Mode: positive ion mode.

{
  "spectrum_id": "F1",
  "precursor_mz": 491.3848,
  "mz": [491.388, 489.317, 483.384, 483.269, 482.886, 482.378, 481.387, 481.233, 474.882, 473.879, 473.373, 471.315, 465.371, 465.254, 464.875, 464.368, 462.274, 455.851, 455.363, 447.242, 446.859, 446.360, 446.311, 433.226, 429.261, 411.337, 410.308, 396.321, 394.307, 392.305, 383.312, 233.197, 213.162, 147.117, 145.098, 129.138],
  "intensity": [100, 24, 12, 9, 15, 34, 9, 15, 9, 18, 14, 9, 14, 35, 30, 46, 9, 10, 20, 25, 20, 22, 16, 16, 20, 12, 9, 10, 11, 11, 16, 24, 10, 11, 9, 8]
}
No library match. No confident formula. Losses from the precursor: H2O to 473.373, 2 H2O to 455.363. Low-mass fragments fit 147.117 C11H15+, 129.138 C7H17N2+. Retention 4.8 min.

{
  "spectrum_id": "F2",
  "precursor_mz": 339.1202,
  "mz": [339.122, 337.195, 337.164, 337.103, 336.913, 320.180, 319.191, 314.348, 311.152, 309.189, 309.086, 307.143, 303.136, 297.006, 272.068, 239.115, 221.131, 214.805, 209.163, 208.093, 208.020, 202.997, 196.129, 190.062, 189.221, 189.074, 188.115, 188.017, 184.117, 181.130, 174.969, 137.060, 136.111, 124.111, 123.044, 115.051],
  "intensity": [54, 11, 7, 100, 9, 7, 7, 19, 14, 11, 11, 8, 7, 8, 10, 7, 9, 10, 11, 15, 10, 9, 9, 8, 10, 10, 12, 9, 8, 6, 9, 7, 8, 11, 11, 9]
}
Best ion formula, uncertain: C18H20NaO5+. This ion alone may not settle the call. Retention 2.8 min.

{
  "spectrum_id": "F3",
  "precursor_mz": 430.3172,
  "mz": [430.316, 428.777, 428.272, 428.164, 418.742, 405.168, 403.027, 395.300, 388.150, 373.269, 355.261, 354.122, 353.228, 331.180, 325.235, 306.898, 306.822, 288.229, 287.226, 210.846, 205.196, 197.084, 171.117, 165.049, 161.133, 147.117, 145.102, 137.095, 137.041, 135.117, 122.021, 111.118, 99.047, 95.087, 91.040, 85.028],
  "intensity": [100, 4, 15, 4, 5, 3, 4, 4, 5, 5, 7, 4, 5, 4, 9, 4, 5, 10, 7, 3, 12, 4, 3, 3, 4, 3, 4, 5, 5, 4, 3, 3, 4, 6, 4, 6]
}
The ion is C23H44NO6+. This scan alone may not settle the call. Retention 5.3 min.

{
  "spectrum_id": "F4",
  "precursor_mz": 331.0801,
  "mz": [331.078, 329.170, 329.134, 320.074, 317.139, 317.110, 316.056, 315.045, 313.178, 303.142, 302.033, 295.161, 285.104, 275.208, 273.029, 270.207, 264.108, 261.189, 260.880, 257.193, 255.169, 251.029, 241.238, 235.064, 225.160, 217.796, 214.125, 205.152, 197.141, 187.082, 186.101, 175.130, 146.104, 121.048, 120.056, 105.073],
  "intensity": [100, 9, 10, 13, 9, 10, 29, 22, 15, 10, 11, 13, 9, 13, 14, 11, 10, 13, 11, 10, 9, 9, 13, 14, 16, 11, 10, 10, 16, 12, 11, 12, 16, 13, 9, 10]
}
Best ion formula, uncertain: C17H15O7+. Some main peaks are unassigned, so the spectrum may be mixed. Retention 4.2 min.

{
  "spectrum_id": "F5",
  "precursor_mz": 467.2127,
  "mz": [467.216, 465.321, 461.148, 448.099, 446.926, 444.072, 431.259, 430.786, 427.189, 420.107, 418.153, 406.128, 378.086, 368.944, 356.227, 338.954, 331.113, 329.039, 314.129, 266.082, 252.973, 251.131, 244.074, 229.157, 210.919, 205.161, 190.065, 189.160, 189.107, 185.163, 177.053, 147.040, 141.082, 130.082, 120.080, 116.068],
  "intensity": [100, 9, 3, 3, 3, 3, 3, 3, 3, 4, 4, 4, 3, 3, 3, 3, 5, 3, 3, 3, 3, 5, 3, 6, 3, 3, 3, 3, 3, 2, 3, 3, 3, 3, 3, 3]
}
Best ion formula, uncertain: C24H32N2NaO6+. This ion alone may not settle the call. Retention 3.0 min.

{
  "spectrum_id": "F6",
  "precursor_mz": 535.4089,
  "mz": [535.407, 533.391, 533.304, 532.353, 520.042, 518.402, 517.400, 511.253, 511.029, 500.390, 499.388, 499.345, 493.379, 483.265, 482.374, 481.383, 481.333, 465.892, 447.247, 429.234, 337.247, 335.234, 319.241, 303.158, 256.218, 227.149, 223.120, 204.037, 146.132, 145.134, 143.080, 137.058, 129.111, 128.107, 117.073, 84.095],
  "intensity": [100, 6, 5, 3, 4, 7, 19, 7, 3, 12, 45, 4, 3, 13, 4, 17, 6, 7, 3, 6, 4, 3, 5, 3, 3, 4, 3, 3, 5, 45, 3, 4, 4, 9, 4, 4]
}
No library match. No confident formula. Losses from the precursor: H2O to 517.400, 2 H2O to 499.388. Low-mass fragments fit 145.134 C7H17N2O+. Retention 4.5 min.

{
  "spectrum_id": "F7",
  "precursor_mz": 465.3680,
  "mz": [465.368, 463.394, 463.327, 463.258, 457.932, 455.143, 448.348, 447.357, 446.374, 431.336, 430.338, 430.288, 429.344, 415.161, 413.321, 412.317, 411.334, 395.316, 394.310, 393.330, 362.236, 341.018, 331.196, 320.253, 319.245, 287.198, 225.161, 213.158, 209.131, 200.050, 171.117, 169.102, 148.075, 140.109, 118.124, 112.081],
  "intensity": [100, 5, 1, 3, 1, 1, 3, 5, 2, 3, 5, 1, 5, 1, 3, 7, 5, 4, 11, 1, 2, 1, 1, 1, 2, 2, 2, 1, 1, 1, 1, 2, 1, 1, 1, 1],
  "label": ["C27H49N2O4+ precursor", "", "", "", "", "", "", "C27H47N2O3+ (H2O lost)", "", "", "", "", "C27H45N2O2+ (2 H2O lost)", "", "", "C27H42NO2+ (2 H2O + NH3 lost)", "", "C24H43O4+ (C3H6N2 lost)", "C27H40NO+ (H9NO3 lost)", "", "", "", "", "", "", "C14H27N2O4+ (C13H22 lost)", "C12H21N2O2+", "C11H21N2O2+", "C16H17+", "", "C13H15+", "C13H13+", "C9H10NO+", "", "", ""]
}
[M+H]+ of C27H48N2O4; a weak lead is 1,3-diaminopropane-CA, CC(CCC(=O)NCCCN)C1CCC2C3C(O)CC4CC(O)CCC4(C)C3CC(O)C12C or something close to it. Confidence 0.58. Retention 4.0 min.
Possible structures (probability): 1,3-diaminopropane-CA, CC(CCC(=O)NCCCN)C1CCC2C3C(O)CC4CC(O)CCC4(C)C3CC(O)C12C as [M+H]+, p=0.19; CC(CCC(=O)NC1CC1)C1CCC2C3C(O)CC4CC(O)CCC4(C)C3CC(O)C12C as [M+NH4]+, p=0.12; CNCCNC(=O)CCC(C)C1CCC2C3C(O)CC4CC(O)CCC4(C)C3CC(O)C12C as [M+H]+, p=0.09; C=CCNC(=O)CCC(C)C1CCC2C3C(O)CC4CC(O)CCC4(C)C3CC(O)C12C as [M+NH4]+, p=0.06; CC(CCC(=O)NCCCN)C1CCC2C3C(O)C(O)C4CC(O)CCC4(C)C3CCC12C as [M+H]+ (in silico), p=0.03; none of these, p=0.51

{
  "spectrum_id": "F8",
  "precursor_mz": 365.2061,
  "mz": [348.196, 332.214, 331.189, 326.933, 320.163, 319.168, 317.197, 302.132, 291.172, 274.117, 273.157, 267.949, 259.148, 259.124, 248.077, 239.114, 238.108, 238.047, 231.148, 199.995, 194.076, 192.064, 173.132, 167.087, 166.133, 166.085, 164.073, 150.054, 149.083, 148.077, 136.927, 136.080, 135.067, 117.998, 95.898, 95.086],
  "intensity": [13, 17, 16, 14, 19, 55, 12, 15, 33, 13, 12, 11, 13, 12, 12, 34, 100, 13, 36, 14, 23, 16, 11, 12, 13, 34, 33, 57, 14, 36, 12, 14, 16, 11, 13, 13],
  "label": ["", "", "", "", "", "", "", "", "C16H23N2O3+ (C3H6O2 lost)", "", "", "", "", "", "", "", "C12H16NO4+ (C7H13NO lost)", "", "C14H19N2O+ (C5H10O4 lost)", "", "", "C10H10NO3+ (C9H19NO2 lost)", "C13H17+ (C6H12N2O5 lost)", "", "", "C9H12NO2+ (C10H17NO3 lost)", "", "C8H8NO2+", "", "C9H10NO+", "", "", "", "", "", "C7H11+"]
}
Best ion formula, uncertain: C19H29N2O5+. This scan alone may not settle the call. Confidence 0.75. Retention 3.6 min.

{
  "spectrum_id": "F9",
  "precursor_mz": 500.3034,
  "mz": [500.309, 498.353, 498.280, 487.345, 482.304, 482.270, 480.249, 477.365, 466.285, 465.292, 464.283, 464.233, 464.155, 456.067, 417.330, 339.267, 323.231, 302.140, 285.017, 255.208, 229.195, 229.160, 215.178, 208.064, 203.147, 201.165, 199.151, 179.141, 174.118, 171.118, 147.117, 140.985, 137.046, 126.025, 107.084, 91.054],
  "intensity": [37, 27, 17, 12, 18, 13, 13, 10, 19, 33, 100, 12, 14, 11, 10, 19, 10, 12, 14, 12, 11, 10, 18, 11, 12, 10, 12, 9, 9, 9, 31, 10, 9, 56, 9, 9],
  "label": ["", "", "", "", "", "", "", "", "", "", "C26H42NO4S+ (2 H2O lost)", "", "", "", "", "C24H35O+ (C2H11NO5S lost)", "", "C14H24NO4S+ (C12H22O2 lost)", "", "", "C17H25+", "", "C16H23+", "C7H14NO4S+", "C11H23OS+", "C12H25S+", "C12H23S+", "C12H19O+", "", "C13H15+", "C11H15+", "C2H5O5S+", "", "", "C8H11+", "C7H7+"]
}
[M+H]+ of C26H45NO6S; a weak lead is Taurodeoxycholic acid, CC(CCC(=O)NCCS(=O)(=O)O)C1CCC2C3CCC4CC(O)CCC4(C)C3CC(O)C12C or something close to it. Confidence 0.56. Retention 5.0 min.
Possible structures for C26H45NO6S [M+H]+ (probability): Taurodeoxycholic acid, CC(CCC(=O)NCCS(=O)(=O)O)C1CCC2C3CCC4CC(O)CCC4(C)C3CC(O)C12C, p=0.26; CC(CCC(=O)NCCS(=O)(=O)O)C1CCC2C1C(C)CC1C2C(O)CC2CC(O)CCC21C, p=0.06; CC(CCC(=O)NCCS(=O)(=O)O)C1CCC2C3C(O)CC4C(O)CCCC4(C)C3CCC12C, p=0.06; none of these, p=0.62

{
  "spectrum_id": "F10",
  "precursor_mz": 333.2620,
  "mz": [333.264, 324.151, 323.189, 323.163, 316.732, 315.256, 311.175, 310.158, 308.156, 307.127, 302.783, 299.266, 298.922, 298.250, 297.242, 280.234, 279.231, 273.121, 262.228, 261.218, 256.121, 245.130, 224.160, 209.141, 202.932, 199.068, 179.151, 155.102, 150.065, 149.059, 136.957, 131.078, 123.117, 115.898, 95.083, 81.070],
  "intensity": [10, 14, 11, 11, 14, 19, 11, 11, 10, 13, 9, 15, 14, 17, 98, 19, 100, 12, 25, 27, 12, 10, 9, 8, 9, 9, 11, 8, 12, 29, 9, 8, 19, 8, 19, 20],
  "label": ["C18H37O5+ precursor", "", "", "", "", "", "", "", "", "", "", "", "", "", "C18H33O3+ (2 H2O lost)", "", "C18H31O2+ (3 H2O lost)", "", "", "", "", "", "", "", "", "", "", "", "", "", "", "", "C9H15+", "", "", "C6H9+"]
}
C18H37O5+; most likely C18H36O5 as [M+H]+. No structure assigned. This scan alone may not settle the call. Confidence 0.81. Retention 4.5 min.

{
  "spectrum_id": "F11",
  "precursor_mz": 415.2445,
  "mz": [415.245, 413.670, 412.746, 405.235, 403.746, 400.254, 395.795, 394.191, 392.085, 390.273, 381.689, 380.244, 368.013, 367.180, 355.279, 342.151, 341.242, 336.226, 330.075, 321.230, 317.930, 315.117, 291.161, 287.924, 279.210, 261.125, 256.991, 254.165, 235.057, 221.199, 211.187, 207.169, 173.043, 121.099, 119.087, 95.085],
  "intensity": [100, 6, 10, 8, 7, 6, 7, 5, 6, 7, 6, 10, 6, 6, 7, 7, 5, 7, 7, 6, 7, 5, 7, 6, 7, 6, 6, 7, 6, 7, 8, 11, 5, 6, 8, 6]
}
The ion is C23H36NaO5+. This ion alone may not settle the call. Retention 4.3 min.

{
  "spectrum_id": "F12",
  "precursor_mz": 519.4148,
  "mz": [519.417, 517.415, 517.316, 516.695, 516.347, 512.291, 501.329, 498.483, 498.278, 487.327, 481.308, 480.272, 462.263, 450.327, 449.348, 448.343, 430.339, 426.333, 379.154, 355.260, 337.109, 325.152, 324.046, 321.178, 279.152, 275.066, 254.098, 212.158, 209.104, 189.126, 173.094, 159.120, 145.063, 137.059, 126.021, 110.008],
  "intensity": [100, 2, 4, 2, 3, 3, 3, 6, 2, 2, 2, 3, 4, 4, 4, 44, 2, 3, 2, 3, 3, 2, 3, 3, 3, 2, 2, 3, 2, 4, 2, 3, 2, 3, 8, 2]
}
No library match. Formula candidates: C31H55N2O4+ 0.13. Retention 3.7 min.

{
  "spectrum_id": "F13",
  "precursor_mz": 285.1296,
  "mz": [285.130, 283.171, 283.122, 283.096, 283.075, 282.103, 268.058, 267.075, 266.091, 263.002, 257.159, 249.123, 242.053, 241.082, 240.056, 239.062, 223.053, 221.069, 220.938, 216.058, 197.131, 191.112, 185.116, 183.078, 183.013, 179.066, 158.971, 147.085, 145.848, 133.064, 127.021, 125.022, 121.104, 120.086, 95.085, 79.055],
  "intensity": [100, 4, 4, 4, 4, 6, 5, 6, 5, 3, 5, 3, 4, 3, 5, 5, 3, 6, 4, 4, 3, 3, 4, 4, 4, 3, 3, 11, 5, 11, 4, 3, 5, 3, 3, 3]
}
Best ion formula, uncertain: C12H22NaO6+. This ion alone may not settle the call. Retention 2.7 min.

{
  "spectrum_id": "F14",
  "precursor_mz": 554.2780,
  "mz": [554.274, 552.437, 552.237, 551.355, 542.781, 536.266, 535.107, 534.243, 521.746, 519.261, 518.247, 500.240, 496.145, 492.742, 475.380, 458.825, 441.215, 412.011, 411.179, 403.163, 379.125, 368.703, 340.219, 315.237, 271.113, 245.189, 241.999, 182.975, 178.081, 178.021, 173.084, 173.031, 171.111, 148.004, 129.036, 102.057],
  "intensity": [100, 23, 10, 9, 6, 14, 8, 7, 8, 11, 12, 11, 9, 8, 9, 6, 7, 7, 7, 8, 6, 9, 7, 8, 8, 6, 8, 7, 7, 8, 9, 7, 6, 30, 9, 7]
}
Best ion formula, uncertain: C26H45NNaO8S+. This scan alone may not settle the call. Retention 3.1 min.

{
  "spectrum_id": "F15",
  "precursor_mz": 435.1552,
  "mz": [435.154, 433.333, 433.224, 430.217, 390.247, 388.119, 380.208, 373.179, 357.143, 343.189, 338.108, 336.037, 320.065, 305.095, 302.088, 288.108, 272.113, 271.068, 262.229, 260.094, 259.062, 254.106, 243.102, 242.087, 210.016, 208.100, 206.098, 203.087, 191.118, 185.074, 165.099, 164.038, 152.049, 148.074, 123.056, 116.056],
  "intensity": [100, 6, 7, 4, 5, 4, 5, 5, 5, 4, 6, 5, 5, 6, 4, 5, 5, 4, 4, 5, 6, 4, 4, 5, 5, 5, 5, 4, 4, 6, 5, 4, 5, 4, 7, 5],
  "label": ["C19H28N2NaO6S+ precursor", "", "", "", "", "C18H23NNaO5S+ (CH5NO lost)", "", "", "", "C19H28NaO4+ (N2O2S lost)", "", "", "", "", "", "", "C12H18NO6+ (C7H10NNaS lost)", "C12H12N2NaO4+ (C7H16O2S lost)", "", "", "", "C9H20NO5S+ (C10H8NNaO lost)", "", "", "", "C8H18NO3S+", "", "", "C11H15N2O+", "C8H13N2OS+", "C7H14N2NaO+", "C5H10NO3S+", "C11H6N+", "", "C6H7N2O+", ""]
}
C19H28N2NaO6S+; most likely C19H28N2O6S as [M+Na]+. No structure assigned. This ion alone may not settle the call. Confidence 0.85. Retention 2.8 min.

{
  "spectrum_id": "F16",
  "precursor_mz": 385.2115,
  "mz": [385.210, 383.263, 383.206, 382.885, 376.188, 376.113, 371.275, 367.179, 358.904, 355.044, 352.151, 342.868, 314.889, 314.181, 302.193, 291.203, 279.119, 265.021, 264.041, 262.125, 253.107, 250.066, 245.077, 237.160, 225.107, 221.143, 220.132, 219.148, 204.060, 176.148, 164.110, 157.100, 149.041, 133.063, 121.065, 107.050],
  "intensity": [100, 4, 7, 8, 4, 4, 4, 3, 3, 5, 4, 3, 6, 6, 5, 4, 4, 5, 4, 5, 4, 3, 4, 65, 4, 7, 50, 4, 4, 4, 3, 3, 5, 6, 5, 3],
  "label": ["C22H29N2O4+ precursor", "", "", "", "", "", "", "", "", "", "", "", "", "", "", "", "", "", "", "", "", "", "", "C13H21N2O2+ (C9H8O2 lost)", "", "", "C13H18NO2+ (C9H11NO2 lost)", "C13H19N2O+ (C9H10O3 lost)", "", "", "", "C12H13+", "", "C9H9O+", "C8H9O+", "C7H7O+"]
}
Best ion formula, uncertain: C22H29N2O4+. Confidence 0.79. Retention 3.0 min.

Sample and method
Source: Mus musculus
MS platform: maXis
Material: feces
Project: CalTech murine model autism study
MassIVE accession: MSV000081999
